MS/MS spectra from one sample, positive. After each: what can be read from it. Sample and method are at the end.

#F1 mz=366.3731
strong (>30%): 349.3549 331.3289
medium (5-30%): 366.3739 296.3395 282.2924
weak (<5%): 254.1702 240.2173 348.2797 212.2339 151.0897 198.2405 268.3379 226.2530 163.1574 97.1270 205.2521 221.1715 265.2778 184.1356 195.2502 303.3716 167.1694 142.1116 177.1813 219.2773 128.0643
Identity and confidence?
Ion formula C24H48NO+; adduct and structure open. A better scan would help confirm this. Some main peaks are unassigned, so the spectrum may be mixed. Observed at 43.1 min.

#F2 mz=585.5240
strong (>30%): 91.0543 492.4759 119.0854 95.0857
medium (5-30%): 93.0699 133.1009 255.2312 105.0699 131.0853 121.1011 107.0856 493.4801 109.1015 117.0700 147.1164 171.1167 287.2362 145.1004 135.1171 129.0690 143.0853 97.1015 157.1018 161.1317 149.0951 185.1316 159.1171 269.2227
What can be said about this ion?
Ion C39H69O3+, likely [M+H]+ of C39H68O3; structure open. Observed at 43.3 min.
Fragment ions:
287.2362 C20H31O+
255.2312 C16H31O2+
185.1316 C14H17+
171.1167 C13H15+
161.1317 C12H17+
159.1171 C12H15+
157.1018 C12H13+
149.0951 C10H13O+
147.1164 C11H15+
145.1004 C11H13+
143.0853 C11H11+
135.1171 C10H15+
133.1009 C10H13+
131.0853 C10H11+
129.0690 C10H9+
121.1011 C9H13+
119.0854 C9H11+
117.0700 C9H9+
109.1015 C8H13+
107.0856 C8H11+
105.0699 C8H9+
97.1015 C7H13+
95.0857 C7H11+
93.0699 C7H9+
91.0543 C7H7+
Chance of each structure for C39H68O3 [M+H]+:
nonadecanoyl (5Z,8Z,11Z,14Z)-icosa-5,8,11,14-tetraenoate, CCCCCC=CCC=CCC=CCC=CCCCC(=O)OC(=O)CCCCCCCCCCCCCCCCCC: 0.23
CCCCCC=CCC=CCC=CCC=CCCCC(=O)OCC(=O)CCCCCCCCCCCCCCCCC (in silico): 0.03
none of these: 0.74

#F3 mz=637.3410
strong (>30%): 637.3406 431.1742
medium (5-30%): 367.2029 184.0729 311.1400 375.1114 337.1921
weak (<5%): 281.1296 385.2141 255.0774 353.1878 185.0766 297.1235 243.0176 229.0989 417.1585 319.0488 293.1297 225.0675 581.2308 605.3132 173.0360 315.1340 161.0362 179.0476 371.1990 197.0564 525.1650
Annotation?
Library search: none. Formula candidates: C34H55O7P2+ (score 0.40, explains 94%). Observed at 43.3 min.

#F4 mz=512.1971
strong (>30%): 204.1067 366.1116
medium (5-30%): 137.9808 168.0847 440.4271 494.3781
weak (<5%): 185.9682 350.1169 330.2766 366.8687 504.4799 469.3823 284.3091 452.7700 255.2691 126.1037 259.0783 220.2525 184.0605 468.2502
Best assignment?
Ion formula C20H34NO14+; adduct and structure open. A better scan would help confirm this. Some main peaks are unassigned, so the spectrum may be mixed. Observed at 43.5 min.

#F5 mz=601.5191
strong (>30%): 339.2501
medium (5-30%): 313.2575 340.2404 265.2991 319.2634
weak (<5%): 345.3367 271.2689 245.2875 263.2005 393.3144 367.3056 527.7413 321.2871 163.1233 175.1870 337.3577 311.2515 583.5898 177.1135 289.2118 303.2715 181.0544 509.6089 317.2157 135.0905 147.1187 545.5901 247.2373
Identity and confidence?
Ion formula probably C39H69O4+. A better scan would help confirm this. Observed at 43.6 min.

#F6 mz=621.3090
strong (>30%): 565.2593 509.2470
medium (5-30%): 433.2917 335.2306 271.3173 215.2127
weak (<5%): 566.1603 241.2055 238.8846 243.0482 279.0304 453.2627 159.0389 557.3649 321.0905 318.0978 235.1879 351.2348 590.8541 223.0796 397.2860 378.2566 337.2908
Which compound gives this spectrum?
Ion formula C33H51O7P2+; adduct and structure open. A better scan would help confirm this. Observed at 44.0 min.

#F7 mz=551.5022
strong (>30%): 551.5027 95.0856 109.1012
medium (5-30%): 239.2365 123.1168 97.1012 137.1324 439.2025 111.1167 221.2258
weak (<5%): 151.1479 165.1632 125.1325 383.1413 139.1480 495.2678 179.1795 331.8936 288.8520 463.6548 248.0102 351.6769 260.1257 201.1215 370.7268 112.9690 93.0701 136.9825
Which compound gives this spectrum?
Ion formula C35H67O4+; adduct and structure open. Likely class: Glycerolipids. Observed at 44.1 min.
Fragment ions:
551.5027 C35H67O4+ (precursor)
239.2365 C16H31O+
221.2258 C16H29+
165.1632 C12H21+
151.1479 C11H19+
137.1324 C10H17+
125.1325 C9H17+
123.1168 C9H15+
111.1167 C8H15+
109.1012 C8H13+
97.1012 C7H13+
95.0856 C7H11+

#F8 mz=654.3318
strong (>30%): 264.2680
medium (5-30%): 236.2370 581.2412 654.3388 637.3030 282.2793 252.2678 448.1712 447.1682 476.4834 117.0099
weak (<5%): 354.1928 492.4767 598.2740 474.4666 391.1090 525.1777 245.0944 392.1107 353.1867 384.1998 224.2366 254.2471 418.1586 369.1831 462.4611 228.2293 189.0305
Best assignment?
Ion formula probably C33H54NO8P2+. The call may need more than this one scan. Observed at 44.1 min.
Fragment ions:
654.3388 C33H54NO8P2+ (precursor)
637.3030 C33H51O8P2+ loss of NH3
581.2412 C29H43O8P2+ loss of C4H11N
447.1682 C20H33O7P2+
282.2793 C18H36NO+
264.2680 C18H34N+
252.2678 C17H34N+
236.2370 C16H30N+

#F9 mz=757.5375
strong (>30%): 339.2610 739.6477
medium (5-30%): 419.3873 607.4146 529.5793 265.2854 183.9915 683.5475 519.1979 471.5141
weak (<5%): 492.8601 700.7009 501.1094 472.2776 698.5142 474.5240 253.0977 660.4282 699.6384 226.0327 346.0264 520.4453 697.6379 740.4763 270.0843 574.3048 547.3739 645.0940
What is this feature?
Ion formula probably C42H78O9P+. A better scan would help confirm this. Some main peaks are unassigned, so the spectrum may be mixed. Observed at 44.1 min.

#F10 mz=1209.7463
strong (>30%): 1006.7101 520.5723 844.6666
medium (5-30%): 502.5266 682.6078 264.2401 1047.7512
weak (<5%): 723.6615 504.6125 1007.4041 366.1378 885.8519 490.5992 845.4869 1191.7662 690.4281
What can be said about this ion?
[M+H-H2O]+ of C60H110N2O23; a weak lead is GA1 d18:1/16:0, CCCCCCCCCCCCCC=CC(O)C(COC1OC(CO)C(OC2OC(CO)C(OC3OC(CO)C(O)C(OC4OC(CO)C(O)C(O)C4O)C3NC(C)=O)C(O)C2O)C(O)C1O)NC(=O)CCCCCCCCCCCCCCC or something close to it. A better scan would help confirm this. Observed at 44.3 min.
Fragment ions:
844.6666 C51H90NO8+

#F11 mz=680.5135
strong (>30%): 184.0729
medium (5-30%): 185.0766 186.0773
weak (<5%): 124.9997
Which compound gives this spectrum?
Ion formula probably C36H73NO8P+. The selected precursor is its M+2 isotope peak. Observed at 44.3 min.

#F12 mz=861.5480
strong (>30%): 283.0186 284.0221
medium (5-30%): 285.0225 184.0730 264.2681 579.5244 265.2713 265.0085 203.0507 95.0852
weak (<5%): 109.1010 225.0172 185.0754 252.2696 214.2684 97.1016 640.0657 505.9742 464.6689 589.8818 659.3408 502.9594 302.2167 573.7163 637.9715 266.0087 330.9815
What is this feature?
Ion formula probably C43H83NaO13P+. Observed at 44.5 min.
Fragment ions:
283.0186 C6H13NaO9P+
265.0085 C6H11NaO8P+
184.0730 C9H12O4+•
109.1010 C8H13+
95.0852 C7H11+

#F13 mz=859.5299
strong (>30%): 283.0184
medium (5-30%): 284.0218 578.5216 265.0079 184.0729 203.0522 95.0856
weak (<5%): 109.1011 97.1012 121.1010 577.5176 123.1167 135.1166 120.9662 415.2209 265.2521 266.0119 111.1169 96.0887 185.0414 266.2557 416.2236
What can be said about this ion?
Ion C43H81NaO13P+, likely [M+Na]+ of C43H81O13P; structure open. A better scan would help confirm this. Observed at 45.0 min.
Fragment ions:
283.0184 C6H13NaO9P+
265.0079 C6H11NaO8P+
203.0522 C6H12NaO6+
95.0856 C7H11+

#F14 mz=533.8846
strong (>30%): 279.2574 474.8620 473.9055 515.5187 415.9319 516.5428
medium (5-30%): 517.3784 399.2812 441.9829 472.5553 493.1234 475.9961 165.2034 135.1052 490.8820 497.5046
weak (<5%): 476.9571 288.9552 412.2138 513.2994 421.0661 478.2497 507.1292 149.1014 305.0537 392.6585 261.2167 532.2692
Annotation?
Likely inorganic or metal-containing ion. A better scan would help confirm this. Observed at 45.2 min.

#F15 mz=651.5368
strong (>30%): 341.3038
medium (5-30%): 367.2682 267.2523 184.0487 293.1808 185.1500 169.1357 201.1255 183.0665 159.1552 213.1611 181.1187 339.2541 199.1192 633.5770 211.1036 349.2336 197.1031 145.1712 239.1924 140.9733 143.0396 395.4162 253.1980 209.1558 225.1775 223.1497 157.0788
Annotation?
Ion C43H71O4+, likely [M+H-H2O]+ of C43H72O5; structure open. Likely class: Glycerolipids. A better scan would help confirm this. Observed at 45.4 min.
Fragment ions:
341.3038 C21H41O3+
339.2541 C20H35O4+

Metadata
Organism: Homo sapiens
Instrument: LTQ Orbitrap Velos
Study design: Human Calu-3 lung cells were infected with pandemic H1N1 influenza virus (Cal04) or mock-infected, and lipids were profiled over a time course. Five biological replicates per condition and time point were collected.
Run details: strain: Calu-3; treatment: mock infection; extract: MPLEx chloroform/methanol, organic phase (lipids); method: lipidomics LC-MS/MS, positive mode, C18 column, LTQ Orbitrap Velos; material: cultured lung cells, lipid extract; time: 48 h
Dataset: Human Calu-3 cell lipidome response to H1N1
